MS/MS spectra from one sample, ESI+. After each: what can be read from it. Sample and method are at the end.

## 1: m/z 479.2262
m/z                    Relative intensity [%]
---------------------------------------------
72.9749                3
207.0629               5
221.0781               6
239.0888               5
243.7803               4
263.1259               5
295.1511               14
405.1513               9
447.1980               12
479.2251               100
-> Ion C23H36NaO9+, likely [M+Na]+ of C23H36O9; structure open. Estimated probability 0.73. Elutes at 5.0 min.
Annotated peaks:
m/z 207.0629 C9H12NaO4+
m/z 221.0781 C10H14NaO4+
m/z 239.0888 C10H16NaO5+
m/z 263.1259 C13H20NaO4+
m/z 295.1511 C14H24NaO5+
m/z 405.1513 C19H26NaO8+ loss of C4H10O
m/z 447.1980 C22H32NaO8+ loss of CH4O
m/z 479.2251 C23H36NaO9+ precursor

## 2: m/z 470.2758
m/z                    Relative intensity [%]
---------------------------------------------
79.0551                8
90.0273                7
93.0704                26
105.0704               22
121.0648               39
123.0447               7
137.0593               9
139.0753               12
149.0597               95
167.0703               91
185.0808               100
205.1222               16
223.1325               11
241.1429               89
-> Ion C24H40NO8+, likely [M+NH4]+ of C24H36O8; structure open. Estimated probability 0.77. Elutes at 5.0 min.
Annotated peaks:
m/z 79.0551 C6H7+
m/z 93.0704 C7H9+
m/z 105.0704 C8H9+
m/z 121.0648 C8H9O+
m/z 123.0447 C7H7O2+
m/z 137.0593 C8H9O2+
m/z 139.0753 C8H11O2+
m/z 149.0597 C9H9O2+
m/z 167.0703 C9H11O3+
m/z 185.0808 C9H13O4+
m/z 205.1222 C13H17O2+
m/z 223.1325 C13H19O3+
m/z 241.1429 C13H21O4+

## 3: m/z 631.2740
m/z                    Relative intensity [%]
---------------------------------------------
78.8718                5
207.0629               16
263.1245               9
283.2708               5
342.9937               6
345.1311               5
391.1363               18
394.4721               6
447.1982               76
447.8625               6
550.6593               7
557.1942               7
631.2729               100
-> Ion formula probably C31H44NaO12+. Estimated probability 0.57. Elutes at 5.0 min.
Annotated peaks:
m/z 207.0629 C9H12NaO4+
m/z 263.1245 C13H20NaO4+
m/z 342.9937 C12H7O12+
m/z 345.1311 C17H22NaO6+
m/z 391.1363 C18H24NaO8+
m/z 447.1982 C22H32NaO8+
m/z 631.2729 C31H44NaO12+ precursor

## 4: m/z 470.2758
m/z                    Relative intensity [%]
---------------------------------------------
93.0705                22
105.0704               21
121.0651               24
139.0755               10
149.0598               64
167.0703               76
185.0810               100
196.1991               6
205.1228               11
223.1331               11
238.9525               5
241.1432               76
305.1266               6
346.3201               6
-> Ion C24H40NO8+, likely [M+NH4]+ of C24H36O8; structure open. Estimated probability 0.77. Elutes at 5.0 min.
Annotated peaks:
m/z 93.0705 C7H9+
m/z 105.0704 C8H9+
m/z 121.0651 C8H9O+
m/z 139.0755 C8H11O2+
m/z 149.0598 C9H9O2+
m/z 167.0703 C9H11O3+
m/z 185.0810 C9H13O4+
m/z 205.1228 C13H17O2+
m/z 223.1331 C13H19O3+
m/z 241.1432 C13H21O4+

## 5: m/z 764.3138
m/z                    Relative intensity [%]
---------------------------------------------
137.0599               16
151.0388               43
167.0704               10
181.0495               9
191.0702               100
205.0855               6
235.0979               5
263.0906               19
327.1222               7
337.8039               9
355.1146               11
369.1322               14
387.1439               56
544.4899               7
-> [M+NH4]+ of C37H46O16; a weak lead is COc1cc(C2OC(c3cc(OC)c(OC(CO)C(O)c4ccc(OC5OC(CO)C(O)C(O)C5O)c(OC)c4)c(OC)c3)C3COCC23)ccc1O or something close to it. Class: Lignan glycosides. Estimated probability 0.52. Elutes at 5.0 min.
Annotated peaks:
m/z 137.0599 C8H9O2+
m/z 151.0388 C8H7O3+
m/z 167.0704 C9H11O3+
m/z 181.0495 C9H9O4+
m/z 191.0702 C11H11O3+
m/z 205.0855 C12H13O3+
m/z 263.0906 C14H15O5+
m/z 327.1222 C19H19O5+
m/z 369.1322 C21H21O6+
m/z 387.1439 C21H23O7+

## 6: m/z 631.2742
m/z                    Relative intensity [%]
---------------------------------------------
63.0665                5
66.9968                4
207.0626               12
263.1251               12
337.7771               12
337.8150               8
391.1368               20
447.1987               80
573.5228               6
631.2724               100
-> Ion formula probably C31H44NaO12+. Estimated probability 0.57. Elutes at 5.0 min.
Annotated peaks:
m/z 207.0626 C9H12NaO4+
m/z 263.1251 C13H20NaO4+
m/z 391.1368 C18H24NaO8+
m/z 447.1987 C22H32NaO8+
m/z 631.2724 C31H44NaO12+ precursor

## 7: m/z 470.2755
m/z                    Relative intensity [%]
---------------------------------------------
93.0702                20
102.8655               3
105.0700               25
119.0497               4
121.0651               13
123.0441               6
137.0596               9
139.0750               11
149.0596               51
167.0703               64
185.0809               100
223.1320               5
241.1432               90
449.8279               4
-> Ion C24H40NO8+, likely [M+NH4]+ of C24H36O8; structure open. Estimated probability 0.77. Elutes at 5.0 min.
Annotated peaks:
m/z 93.0702 C7H9+
m/z 105.0700 C8H9+
m/z 119.0497 C8H7O+
m/z 121.0651 C8H9O+
m/z 123.0441 C7H7O2+
m/z 137.0596 C8H9O2+
m/z 139.0750 C8H11O2+
m/z 149.0596 C9H9O2+
m/z 167.0703 C9H11O3+
m/z 185.0809 C9H13O4+
m/z 223.1320 C13H19O3+
m/z 241.1432 C13H21O4+

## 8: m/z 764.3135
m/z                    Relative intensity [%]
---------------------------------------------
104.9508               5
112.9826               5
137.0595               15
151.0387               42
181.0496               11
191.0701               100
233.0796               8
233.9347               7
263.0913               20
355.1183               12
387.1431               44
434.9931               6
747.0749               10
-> [M+NH4]+ of C37H46O16; a weak lead is COc1cc(C2OC(c3cc(OC)c(OC(CO)C(O)c4ccc(OC5OC(CO)C(O)C(O)C5O)c(OC)c4)c(OC)c3)C3COCC23)ccc1O or something close to it. Class: Lignan glycosides. Estimated probability 0.52. Elutes at 5.0 min.
Annotated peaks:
m/z 137.0595 C8H9O2+
m/z 151.0387 C8H7O3+
m/z 181.0496 C9H9O4+
m/z 191.0701 C11H11O3+
m/z 263.0913 C14H15O5+
m/z 355.1183 C20H19O6+
m/z 387.1431 C21H23O7+

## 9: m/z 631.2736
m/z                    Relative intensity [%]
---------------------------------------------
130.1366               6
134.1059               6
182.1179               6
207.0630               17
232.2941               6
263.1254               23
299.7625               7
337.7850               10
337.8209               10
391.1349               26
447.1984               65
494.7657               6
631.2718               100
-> Ion formula probably C31H44NaO12+. Estimated probability 0.57. Elutes at 5.1 min.
Annotated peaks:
m/z 207.0630 C9H12NaO4+
m/z 263.1254 C13H20NaO4+
m/z 391.1349 C18H24NaO8+
m/z 447.1984 C22H32NaO8+
m/z 631.2718 C31H44NaO12+ precursor

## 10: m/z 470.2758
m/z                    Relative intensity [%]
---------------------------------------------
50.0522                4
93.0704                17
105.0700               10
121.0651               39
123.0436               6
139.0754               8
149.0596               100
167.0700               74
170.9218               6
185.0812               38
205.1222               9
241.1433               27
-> Ion C24H40NO8+, likely [M+NH4]+ of C24H36O8; structure open. Estimated probability 0.85. Elutes at 5.1 min.
Annotated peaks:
m/z 93.0704 C7H9+
m/z 105.0700 C8H9+
m/z 121.0651 C8H9O+
m/z 123.0436 C7H7O2+
m/z 139.0754 C8H11O2+
m/z 149.0596 C9H9O2+
m/z 167.0700 C9H11O3+
m/z 185.0812 C9H13O4+
m/z 205.1222 C13H17O2+
m/z 241.1433 C13H21O4+

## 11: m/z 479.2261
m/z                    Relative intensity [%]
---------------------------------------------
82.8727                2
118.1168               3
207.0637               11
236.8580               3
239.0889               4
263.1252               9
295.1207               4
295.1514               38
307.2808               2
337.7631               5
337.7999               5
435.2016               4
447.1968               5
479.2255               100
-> Ion formula probably C25H35O9+. This scan alone may not settle the call. Elutes at 5.1 min.

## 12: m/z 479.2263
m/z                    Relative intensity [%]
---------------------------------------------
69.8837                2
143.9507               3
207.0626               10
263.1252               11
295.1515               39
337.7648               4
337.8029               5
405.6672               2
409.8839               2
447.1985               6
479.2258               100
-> Ion formula probably C25H35O9+. This scan alone may not settle the call. Elutes at 5.1 min.

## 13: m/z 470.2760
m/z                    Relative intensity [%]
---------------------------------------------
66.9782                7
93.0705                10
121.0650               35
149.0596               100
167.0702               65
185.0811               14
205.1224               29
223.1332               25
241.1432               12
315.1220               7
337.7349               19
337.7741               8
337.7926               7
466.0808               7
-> Ion C24H40NO8+, likely [M+NH4]+ of C24H36O8; structure open. Estimated probability 0.84. Elutes at 5.1 min.
Annotated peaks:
m/z 93.0705 C7H9+
m/z 121.0650 C8H9O+
m/z 149.0596 C9H9O2+
m/z 167.0702 C9H11O3+
m/z 185.0811 C9H13O4+
m/z 205.1224 C13H17O2+
m/z 223.1332 C13H19O3+
m/z 241.1432 C13H21O4+

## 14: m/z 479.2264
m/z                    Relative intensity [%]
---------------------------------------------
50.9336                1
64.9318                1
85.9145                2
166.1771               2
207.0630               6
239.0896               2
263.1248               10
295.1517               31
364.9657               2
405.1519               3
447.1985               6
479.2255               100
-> Ion formula probably C25H35O9+. This scan alone may not settle the call. Elutes at 5.1 min.

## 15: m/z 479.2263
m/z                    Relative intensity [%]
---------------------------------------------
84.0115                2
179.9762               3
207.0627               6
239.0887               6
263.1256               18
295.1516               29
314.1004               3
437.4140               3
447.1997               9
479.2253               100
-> Ion formula probably C25H35O9+. This scan alone may not settle the call. Elutes at 5.2 min.

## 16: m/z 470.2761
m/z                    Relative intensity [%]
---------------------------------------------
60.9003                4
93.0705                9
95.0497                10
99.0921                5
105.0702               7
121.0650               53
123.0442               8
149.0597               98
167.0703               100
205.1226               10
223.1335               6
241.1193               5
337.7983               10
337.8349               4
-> Ion C24H40NO8+, likely [M+NH4]+ of C24H36O8; structure open. Estimated probability 0.87. Elutes at 5.2 min.
Annotated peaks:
m/z 93.0705 C7H9+
m/z 95.0497 C6H7O+
m/z 105.0702 C8H9+
m/z 121.0650 C8H9O+
m/z 123.0442 C7H7O2+
m/z 149.0597 C9H9O2+
m/z 167.0703 C9H11O3+
m/z 205.1226 C13H17O2+
m/z 223.1335 C13H19O3+

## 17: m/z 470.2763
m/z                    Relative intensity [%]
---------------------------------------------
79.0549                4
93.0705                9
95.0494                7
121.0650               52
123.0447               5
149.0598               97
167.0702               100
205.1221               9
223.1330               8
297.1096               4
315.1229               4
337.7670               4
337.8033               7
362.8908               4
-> Ion C24H40NO8+, likely [M+NH4]+ of C24H36O8; structure open. Estimated probability 0.86. Elutes at 5.2 min.
Annotated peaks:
m/z 79.0549 C6H7+
m/z 93.0705 C7H9+
m/z 95.0494 C6H7O+
m/z 121.0650 C8H9O+
m/z 123.0447 C7H7O2+
m/z 149.0598 C9H9O2+
m/z 167.0702 C9H11O3+
m/z 205.1221 C13H17O2+
m/z 223.1330 C13H19O3+

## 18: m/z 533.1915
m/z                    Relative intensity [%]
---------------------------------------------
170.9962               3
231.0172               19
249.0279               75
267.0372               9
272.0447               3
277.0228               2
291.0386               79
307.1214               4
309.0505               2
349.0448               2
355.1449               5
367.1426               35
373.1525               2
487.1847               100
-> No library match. Candidate ion formulas, none certain: C29H29N2O8+ 0.39. Neutral losses: CH2O2 to 487.1847. Elutes at 5.3 min.

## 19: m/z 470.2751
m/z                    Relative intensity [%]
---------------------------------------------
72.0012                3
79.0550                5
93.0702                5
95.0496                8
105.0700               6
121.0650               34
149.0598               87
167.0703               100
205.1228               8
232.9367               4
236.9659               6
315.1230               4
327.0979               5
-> Ion C24H40NO8+, likely [M+NH4]+ of C24H36O8; structure open. Estimated probability 0.87. Elutes at 5.3 min.
Annotated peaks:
m/z 79.0550 C6H7+
m/z 93.0702 C7H9+
m/z 95.0496 C6H7O+
m/z 105.0700 C8H9+
m/z 121.0650 C8H9O+
m/z 149.0598 C9H9O2+
m/z 167.0703 C9H11O3+
m/z 205.1228 C13H17O2+

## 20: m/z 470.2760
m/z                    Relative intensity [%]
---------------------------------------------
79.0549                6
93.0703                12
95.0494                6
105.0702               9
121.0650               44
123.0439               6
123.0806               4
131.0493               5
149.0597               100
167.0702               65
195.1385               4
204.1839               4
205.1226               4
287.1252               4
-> Ion C24H40NO8+, likely [M+NH4]+ of C24H36O8; structure open. Estimated probability 0.87. Elutes at 5.3 min.
Annotated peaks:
m/z 79.0549 C6H7+
m/z 93.0703 C7H9+
m/z 95.0494 C6H7O+
m/z 105.0702 C8H9+
m/z 121.0650 C8H9O+
m/z 123.0439 C7H7O2+
m/z 131.0493 C9H7O+
m/z 149.0597 C9H9O2+
m/z 167.0702 C9H11O3+
m/z 195.1385 C12H19O2+
m/z 205.1226 C13H17O2+

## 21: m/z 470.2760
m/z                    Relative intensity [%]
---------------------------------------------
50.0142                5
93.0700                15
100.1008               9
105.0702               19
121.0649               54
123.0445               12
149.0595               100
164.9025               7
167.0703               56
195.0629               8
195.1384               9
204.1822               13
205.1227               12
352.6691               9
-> Ion C24H40NO8+, likely [M+NH4]+ of C24H36O8; structure open. Estimated probability 0.85. Elutes at 5.4 min.
Annotated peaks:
m/z 93.0700 C7H9+
m/z 105.0702 C8H9+
m/z 121.0649 C8H9O+
m/z 123.0445 C7H7O2+
m/z 149.0595 C9H9O2+
m/z 167.0703 C9H11O3+
m/z 195.1384 C12H19O2+
m/z 205.1227 C13H17O2+

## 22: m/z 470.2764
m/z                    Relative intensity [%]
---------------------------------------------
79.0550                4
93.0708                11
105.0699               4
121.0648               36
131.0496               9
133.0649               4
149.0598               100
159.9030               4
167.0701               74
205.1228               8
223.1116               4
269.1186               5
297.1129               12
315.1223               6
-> Ion C24H40NO8+, likely [M+NH4]+ of C24H36O8; structure open. Estimated probability 0.87. Elutes at 5.5 min.
Annotated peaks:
m/z 93.0708 C7H9+
m/z 121.0648 C8H9O+
m/z 131.0496 C9H7O+
m/z 133.0649 C9H9O+
m/z 149.0598 C9H9O2+
m/z 167.0701 C9H11O3+
m/z 205.1228 C13H17O2+

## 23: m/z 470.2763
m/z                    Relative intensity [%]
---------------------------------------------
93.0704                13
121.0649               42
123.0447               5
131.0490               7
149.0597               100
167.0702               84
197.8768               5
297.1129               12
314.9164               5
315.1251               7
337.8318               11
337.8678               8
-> Ion C24H40NO8+, likely [M+NH4]+ of C24H36O8; structure open. Estimated probability 0.86. Elutes at 5.5 min.
Annotated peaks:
m/z 93.0704 C7H9+
m/z 121.0649 C8H9O+
m/z 123.0447 C7H7O2+
m/z 131.0490 C9H7O+
m/z 149.0597 C9H9O2+
m/z 167.0702 C9H11O3+

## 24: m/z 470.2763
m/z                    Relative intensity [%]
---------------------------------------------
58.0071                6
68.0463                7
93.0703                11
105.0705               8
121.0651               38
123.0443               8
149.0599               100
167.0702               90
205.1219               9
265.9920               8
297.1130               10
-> Ion C24H40NO8+, likely [M+NH4]+ of C24H36O8; structure open. Estimated probability 0.87. Elutes at 5.5 min.
Annotated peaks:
m/z 93.0703 C7H9+
m/z 105.0705 C8H9+
m/z 121.0651 C8H9O+
m/z 123.0443 C7H7O2+
m/z 149.0599 C9H9O2+
m/z 167.0702 C9H11O3+
m/z 205.1219 C13H17O2+

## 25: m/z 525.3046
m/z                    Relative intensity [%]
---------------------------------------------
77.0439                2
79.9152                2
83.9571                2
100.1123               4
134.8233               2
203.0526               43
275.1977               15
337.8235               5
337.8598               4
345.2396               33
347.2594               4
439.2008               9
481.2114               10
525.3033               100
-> Ion formula probably C26H46NaO9+. The call may need more than this one scan. Estimated probability 0.76. Elutes at 5.6 min.
Annotated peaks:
m/z 203.0526 C6H12NaO6+
m/z 275.1977 C16H28NaO2+
m/z 345.2396 C20H34NaO3+
m/z 347.2594 C22H35O3+
m/z 525.3033 C26H46NaO9+ precursor

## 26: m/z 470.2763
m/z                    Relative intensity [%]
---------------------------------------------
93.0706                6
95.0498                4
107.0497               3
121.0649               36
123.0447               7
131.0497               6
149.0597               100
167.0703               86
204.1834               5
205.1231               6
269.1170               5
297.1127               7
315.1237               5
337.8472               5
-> Ion C24H40NO8+, likely [M+NH4]+ of C24H36O8; structure open. Estimated probability 0.87. Elutes at 5.6 min.
Annotated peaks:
m/z 93.0706 C7H9+
m/z 95.0498 C6H7O+
m/z 121.0649 C8H9O+
m/z 123.0447 C7H7O2+
m/z 131.0497 C9H7O+
m/z 149.0597 C9H9O2+
m/z 167.0703 C9H11O3+
m/z 205.1231 C13H17O2+

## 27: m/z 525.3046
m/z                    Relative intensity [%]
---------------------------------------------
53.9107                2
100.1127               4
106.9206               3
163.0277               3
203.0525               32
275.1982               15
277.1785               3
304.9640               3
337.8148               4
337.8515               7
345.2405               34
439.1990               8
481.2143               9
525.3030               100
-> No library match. No confident formula. Neutral losses: C6H12O6 to 345.2405. Low-mass fragments fit 100.1127 C6H14N+. Elutes at 5.6 min.

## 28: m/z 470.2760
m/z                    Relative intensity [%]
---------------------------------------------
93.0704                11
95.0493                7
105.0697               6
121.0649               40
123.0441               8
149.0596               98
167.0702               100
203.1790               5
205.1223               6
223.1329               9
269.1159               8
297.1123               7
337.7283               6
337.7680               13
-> Ion C24H40NO8+, likely [M+NH4]+ of C24H36O8; structure open. Estimated probability 0.86. Elutes at 5.6 min.
Annotated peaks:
m/z 93.0704 C7H9+
m/z 95.0493 C6H7O+
m/z 105.0697 C8H9+
m/z 121.0649 C8H9O+
m/z 123.0441 C7H7O2+
m/z 149.0596 C9H9O2+
m/z 167.0702 C9H11O3+
m/z 203.1790 C15H23+
m/z 205.1223 C13H17O2+
m/z 223.1329 C13H19O3+

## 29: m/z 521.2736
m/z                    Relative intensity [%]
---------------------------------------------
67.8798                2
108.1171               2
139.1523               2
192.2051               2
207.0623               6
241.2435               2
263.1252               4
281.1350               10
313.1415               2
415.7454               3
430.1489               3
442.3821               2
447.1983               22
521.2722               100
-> Ion C26H42NaO9+, likely [M+Na]+ of C26H42O9; structure open. Estimated probability 0.71. Elutes at 5.8 min.
Annotated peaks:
m/z 207.0623 C9H12NaO4+
m/z 263.1252 C13H20NaO4+
m/z 281.1350 C13H22NaO5+
m/z 313.1415 C17H22NaO4+
m/z 447.1983 C22H32NaO8+ loss of C4H10O
m/z 521.2722 C26H42NaO9+ precursor

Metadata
Source: Aucuba japonica
Acquired on: Orbitrap Fusion
Material: leaf
Setting: botanical garden, adult live plants
Data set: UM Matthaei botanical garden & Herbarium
Keywords: Plant peptides
Accession: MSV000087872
